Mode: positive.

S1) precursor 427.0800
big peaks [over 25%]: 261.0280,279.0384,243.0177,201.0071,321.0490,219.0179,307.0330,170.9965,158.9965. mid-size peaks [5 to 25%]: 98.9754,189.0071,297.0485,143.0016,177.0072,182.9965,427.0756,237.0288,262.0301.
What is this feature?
Tentative formulas, best first: C17H19N2O9S+ (score 0.33, explains 93%). Eluted at 0.3 min.

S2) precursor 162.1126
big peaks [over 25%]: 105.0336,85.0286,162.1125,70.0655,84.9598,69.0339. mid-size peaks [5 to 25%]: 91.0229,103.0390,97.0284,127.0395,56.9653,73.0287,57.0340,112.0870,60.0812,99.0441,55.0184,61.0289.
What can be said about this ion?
Best ion formula, uncertain: C7H16NO3+. Eluted at 0.3 min.

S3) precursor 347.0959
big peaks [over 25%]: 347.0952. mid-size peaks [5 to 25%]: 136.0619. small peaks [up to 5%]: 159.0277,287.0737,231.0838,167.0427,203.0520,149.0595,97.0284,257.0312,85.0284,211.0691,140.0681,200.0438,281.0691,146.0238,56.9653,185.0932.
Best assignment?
Best ion formula, uncertain: C12H20NaO10+. This scan alone may not settle the call. Eluted at 0.4 min.

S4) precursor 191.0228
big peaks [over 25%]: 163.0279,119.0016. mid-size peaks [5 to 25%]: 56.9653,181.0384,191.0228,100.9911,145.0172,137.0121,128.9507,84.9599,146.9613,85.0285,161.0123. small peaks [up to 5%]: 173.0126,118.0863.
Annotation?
Reads as calcium adduct ion (CaC5H11O5+). Eluted at 0.4 min.

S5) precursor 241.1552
big peaks [over 25%]: 241.1547 [precursor]. mid-size peaks [5 to 25%]: 196.0969 [C10H14NO3+ (loss of C2H7N)]. small peaks [up to 5%]: 164.0689,85.0286 [C4H5O2+],58.0657 [C3H8N+],126.0551 [C6H8NO2+],224.0911,89.0598,99.0440 [C5H7O2+],181.0838,73.0287 [C3H5O2+],84.0809 [C5H10N+],97.0283 [C5H5O2+],127.0389 [C6H7O3+],105.0334 [C7H5O+],133.0496,70.0654 [C4H8N+],112.0393 [C5H6NO2+].
Best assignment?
Best ion formula, uncertain: C12H21N2O3+. Eluted at 0.4 min.

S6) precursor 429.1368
big peaks [over 25%]: 429.1369 [precursor]. mid-size peaks [5 to 25%]: 267.0837 [C11H16NaO6+],205.0473 [C9H10NaO4+]. small peaks [up to 5%]: 185.0420 [C6H10NaO5+],136.0618,268.0872,266.0759,115.0391 [C5H7O3+].
Best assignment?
[M+Na]+ of C17H26O11; a weak lead is COc1cc(C(O)C(O)CO)cc(OC)c1OC1OC(CO)C(O)C(O)C1O or something close to it. Likely class: Organooxygen compounds. Eluted at 0.4 min.
Chance of each structure for C17H26O11 [M+Na]+: COc1cc(C(O)C(O)CO)cc(OC)c1OC1OC(CO)C(O)C(O)C1O 0.69; not listed 0.31

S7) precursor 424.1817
big peaks [over 25%]: 227.0916 [C11H15O5+],167.0704 [C9H11O3+],177.0547 [C10H9O3+],209.0810 [C11H13O4+]. mid-size peaks [5 to 25%]: 228.0947,149.0600 [C9H9O2+],168.0738,210.0842,291.0740,178.0582,85.0285 [C4H5O2+],159.0437 [C10H7O2+],155.0703 [C8H11O3+],121.0648 [C8H9O+]. small peaks [up to 5%]: 137.0597 [C8H9O2+].
Annotation?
[M+NH4]+ of C17H26O11; a weak lead is COc1cc(C(O)C(CO)OC2OC(CO)C(O)C(O)C2O)cc(OC)c1O or something close to it. Eluted at 0.4 min.
Chance of each structure for C17H26O11 [M+NH4]+: COc1cc(C(O)C(O)CO)cc(OC)c1OC1OC(CO)C(O)C(O)C1O 0.15; COc1cc(C(O)C(CO)OC2OC(CO)C(O)C(O)C2O)cc(OC)c1O 0.13; COc1cc(C(OC2OC(CO)C(O)C(O)C2O)C(O)CO)cc(OC)c1O 0.12; COc1cc(C(O)C(O)COC2OC(CO)C(O)C(O)C2O)cc(OC)c1O 0.03; not listed 0.57

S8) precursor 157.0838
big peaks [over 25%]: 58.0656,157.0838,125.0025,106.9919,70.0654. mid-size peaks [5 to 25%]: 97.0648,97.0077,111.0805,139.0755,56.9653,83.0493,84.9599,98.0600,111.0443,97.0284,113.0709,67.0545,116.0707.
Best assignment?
By mass alone: 116.0707 C5H10NO2+, 113.0709 C5H9N2O+. Eluted at 0.4 min.

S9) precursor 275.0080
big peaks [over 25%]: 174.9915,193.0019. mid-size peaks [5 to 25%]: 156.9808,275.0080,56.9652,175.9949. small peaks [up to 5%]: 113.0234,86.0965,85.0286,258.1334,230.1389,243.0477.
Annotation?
Likely metal adduct ion. This scan alone may not settle the call. Eluted at 0.4 min.

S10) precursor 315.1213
big peaks [over 25%]: 149.0598 [C9H9O2+ (*CCOC(=O)c1ccccc1)]. mid-size peaks [5 to 25%]: 105.0335 [C7H5O+ benzoyl],150.0632.
Which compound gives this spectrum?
Likely Diethylene glycol dibenzoate, O=C(OCCOCCOC(=O)c1ccccc1)c1ccccc1 (C18H18O5, [M+H]+). Eluted at 0.4 min.
Chance of each structure for C18H18O5 [M+H]+: Diethylene glycol dibenzoate, O=C(OCCOCCOC(=O)c1ccccc1)c1ccccc1 0.84; not listed 0.16

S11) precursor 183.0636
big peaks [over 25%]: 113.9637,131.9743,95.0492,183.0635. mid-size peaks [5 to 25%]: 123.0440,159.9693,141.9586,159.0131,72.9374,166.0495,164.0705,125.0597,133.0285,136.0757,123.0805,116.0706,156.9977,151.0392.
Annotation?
Best ion formula, uncertain: C9H11O4+. This scan alone may not settle the call. Much of the strong signal is not assigned to this ion. Eluted at 0.4 min.

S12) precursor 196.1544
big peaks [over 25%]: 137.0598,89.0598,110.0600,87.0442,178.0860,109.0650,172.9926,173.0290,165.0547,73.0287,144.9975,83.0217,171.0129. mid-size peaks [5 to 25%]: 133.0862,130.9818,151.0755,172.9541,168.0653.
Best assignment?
Composition C8H22NO4+; not identified further. This scan alone may not settle the call. Eluted at 0.4 min.

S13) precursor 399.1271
big peaks [over 25%]: 399.1263 [precursor]. mid-size peaks [5 to 25%]: 237.0726 [C10H14NaO5+],89.0599 [C4H9O2+],211.0944 [C9H16NaO4+]. small peaks [up to 5%]: 236.0649 [C10H13NaO5+•],140.0684,185.0432,205.0472 [C9H10NaO4+],129.0547 [C6H9O3+],71.0858 [C5H11+],173.0457 [C7H9O5+],57.0705 [C4H9+],145.0498 [C6H9O4+],147.0658 [C6H11O4+],97.0283 [C5H5O2+],71.0493 [C4H7O+],69.0339 [C4H5O+],73.0286 [C3H5O2+].
Identity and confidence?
C16H24NaO10+; most likely C16H24O10 as [M+Na]+. No structure assigned. Eluted at 0.4 min.

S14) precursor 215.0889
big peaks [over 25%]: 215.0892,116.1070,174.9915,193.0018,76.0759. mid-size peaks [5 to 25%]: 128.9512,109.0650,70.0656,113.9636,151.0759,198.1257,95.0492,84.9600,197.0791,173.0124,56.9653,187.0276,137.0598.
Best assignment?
Precursor loses H2O to 197.0791. By mass alone: 76.0759 C3H10NO+, 70.0656 C4H8N+. Commonly read as 70.0656 (proline immonium), though other structures fit. Eluted at 0.4 min.

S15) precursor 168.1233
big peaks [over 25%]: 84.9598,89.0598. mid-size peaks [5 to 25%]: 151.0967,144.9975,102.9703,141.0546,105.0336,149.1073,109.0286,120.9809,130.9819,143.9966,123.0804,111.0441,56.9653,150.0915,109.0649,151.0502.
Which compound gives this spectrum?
Composition C6H18NO4+; not identified further. Much of the strong signal is not assigned to this ion. Eluted at 0.4 min.

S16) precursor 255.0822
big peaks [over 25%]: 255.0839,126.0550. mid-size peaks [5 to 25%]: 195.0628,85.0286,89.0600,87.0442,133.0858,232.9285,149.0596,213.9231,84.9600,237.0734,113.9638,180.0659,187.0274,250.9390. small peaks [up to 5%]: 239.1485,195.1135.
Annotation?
Best ion formula, uncertain: C10H16NaO6+. This scan alone may not settle the call. Eluted at 0.4 min.

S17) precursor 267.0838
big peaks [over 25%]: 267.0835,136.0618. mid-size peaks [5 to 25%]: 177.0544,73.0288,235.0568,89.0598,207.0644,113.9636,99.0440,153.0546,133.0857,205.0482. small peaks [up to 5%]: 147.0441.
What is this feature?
Best ion formula, uncertain: C11H16NaO6+. Eluted at 0.5 min.

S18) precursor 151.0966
big peaks [over 25%]: 89.0598 [C4H9O2+ (loss of C2H6O2)]. mid-size peaks [5 to 25%]: 106.0369,122.0193,134.0964,128.0192,151.0956 [precursor],56.9653. small peaks [up to 5%]: 123.0806,81.0337 [C5H5O+ (loss of CH10O3)],90.0631.
Best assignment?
C6H15O4+; most likely C6H14O4 as [M+H]+. No structure assigned. This scan alone may not settle the call. Eluted at 0.5 min.
Chance of each structure for C6H14O4 [M+H]+: Triethylene glycol, OCCOCCOCCO 0.42; 1-[2-(2-hydroxyethoxy)ethoxy]ethanol, CC(O)OCCOCCO 0.03; not listed 0.55

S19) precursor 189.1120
big peaks [over 25%]: 95.0492 [C6H7O+ (loss of C3H10O3)],153.0911 [C9H13O2+ (loss of 2 H2O)],109.0648 [C7H9O+ (loss of C2H8O3)]. mid-size peaks [5 to 25%]: 111.0804 [C7H11O+ (loss of C2H6O3)],93.0699 [C7H9+ (loss of C2H8O4)],84.9598,135.0803 [C9H11O+ (loss of 3 H2O)],171.1015 [C9H15O3+ (loss of H2O)],162.0548,113.0597 [C6H9O2+ (loss of C3H8O2)],159.0330,83.0493 [C5H7O+],154.0946,116.0706,56.9653,99.0440 [C5H7O2+ (loss of C4H10O2)],170.0808,171.0647.
Annotation?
C9H17O4+; most likely C9H16O4 as [M+H]+. No structure assigned. Eluted at 0.5 min.

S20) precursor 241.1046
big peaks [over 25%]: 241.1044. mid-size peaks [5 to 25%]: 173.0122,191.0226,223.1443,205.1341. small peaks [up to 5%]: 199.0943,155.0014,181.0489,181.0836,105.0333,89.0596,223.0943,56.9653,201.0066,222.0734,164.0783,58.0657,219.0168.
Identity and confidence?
Best ion formula, uncertain: C10H18NaO5+. This ion alone may not settle the call. Eluted at 0.5 min.

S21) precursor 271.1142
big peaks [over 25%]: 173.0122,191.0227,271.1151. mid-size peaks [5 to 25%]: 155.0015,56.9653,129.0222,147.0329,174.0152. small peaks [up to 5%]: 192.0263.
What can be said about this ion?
Best ion formula, uncertain: C11H20NaO6+. This scan alone may not settle the call. Much of the strong signal is not assigned to this ion. Eluted at 0.5 min.

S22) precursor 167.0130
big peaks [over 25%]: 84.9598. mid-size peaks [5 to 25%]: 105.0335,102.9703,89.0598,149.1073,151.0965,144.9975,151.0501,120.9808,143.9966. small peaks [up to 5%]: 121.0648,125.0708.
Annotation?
Likely inorganic or metal-containing ion. Eluted at 0.5 min.

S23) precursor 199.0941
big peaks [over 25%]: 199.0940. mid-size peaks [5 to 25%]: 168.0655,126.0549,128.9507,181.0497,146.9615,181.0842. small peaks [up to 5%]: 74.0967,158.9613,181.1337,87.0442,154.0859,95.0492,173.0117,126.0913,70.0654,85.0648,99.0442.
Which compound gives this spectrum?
Precursor loses H2O to 181.0842. By mass alone: 87.0442 C4H7O2+, 70.0654 C4H8N+. Commonly read as 70.0654 (proline immonium), though other structures fit. Eluted at 0.5 min.

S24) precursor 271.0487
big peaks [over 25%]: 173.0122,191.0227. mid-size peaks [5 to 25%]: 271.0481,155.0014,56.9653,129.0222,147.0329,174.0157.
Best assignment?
Likely metal adduct ion. Eluted at 0.5 min.

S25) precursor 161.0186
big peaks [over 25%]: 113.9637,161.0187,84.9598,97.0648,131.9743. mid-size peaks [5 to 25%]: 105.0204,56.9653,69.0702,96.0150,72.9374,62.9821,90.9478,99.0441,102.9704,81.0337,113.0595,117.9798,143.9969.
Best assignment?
No annotation. Eluted at 0.5 min.

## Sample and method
Species: Homo sapiens
MS platform: Q Exactive
Study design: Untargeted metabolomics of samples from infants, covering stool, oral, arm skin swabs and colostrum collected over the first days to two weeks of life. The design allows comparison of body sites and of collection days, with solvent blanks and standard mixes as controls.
Material: oral cavity swab
Method: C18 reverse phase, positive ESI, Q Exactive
Time: day 6
Extract: ethanol-water (9:1)
MassIVE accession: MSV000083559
